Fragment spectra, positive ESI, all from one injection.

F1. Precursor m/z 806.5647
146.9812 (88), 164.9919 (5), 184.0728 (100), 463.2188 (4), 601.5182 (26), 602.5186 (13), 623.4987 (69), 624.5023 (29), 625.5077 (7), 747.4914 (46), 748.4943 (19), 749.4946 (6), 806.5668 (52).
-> Ion formula probably C44H82NNaO8P+. Class: Glycerophospholipids. (p = 0.74). Elutes at 513 s.
Peaks:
- 146.9812 C2H5NaO4P+
- 164.9919 C2H7NaO5P+
- 463.2188 C23H37NaO6P+
- 747.4914 C41H73NaO8P+
- 806.5668 C44H82NNaO8P+ precursor

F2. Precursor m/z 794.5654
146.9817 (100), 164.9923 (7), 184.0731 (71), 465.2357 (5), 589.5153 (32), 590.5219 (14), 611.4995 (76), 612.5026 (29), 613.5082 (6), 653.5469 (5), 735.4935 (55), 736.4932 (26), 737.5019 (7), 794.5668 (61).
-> Composition C45H81NO8P+; not identified further. This scan alone may not settle the call. (p = 0.92). Elutes at 512 s.
Peaks:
- 184.0731 C5H15NO4P+
- 590.5219 C34H73NO4P+
- 735.4935 C42H72O8P+
- 736.4932 C41H71NO8P+
- 794.5668 C45H81NO8P+ precursor

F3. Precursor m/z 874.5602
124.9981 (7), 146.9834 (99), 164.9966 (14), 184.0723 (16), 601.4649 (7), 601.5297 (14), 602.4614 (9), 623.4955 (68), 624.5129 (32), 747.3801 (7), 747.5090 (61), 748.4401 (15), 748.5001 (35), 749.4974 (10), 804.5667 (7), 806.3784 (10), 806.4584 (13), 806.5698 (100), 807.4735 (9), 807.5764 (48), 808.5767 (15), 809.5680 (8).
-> Ion formula probably C47H82NNaO10P+. Another ion of the same compound would help confirm this. (p = 0.57). Elutes at 506 s.
Peaks:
- 809.5680 C46H82O9P+

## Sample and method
Source given for the study: animalia
Instrument: maXis
Preparation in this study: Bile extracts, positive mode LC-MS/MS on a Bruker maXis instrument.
Method: positive mode LC-MS/MS, maXis
Material: bile
Dataset: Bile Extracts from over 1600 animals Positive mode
Keywords: Bile Acids, Animals, Bile Salts
MassIVE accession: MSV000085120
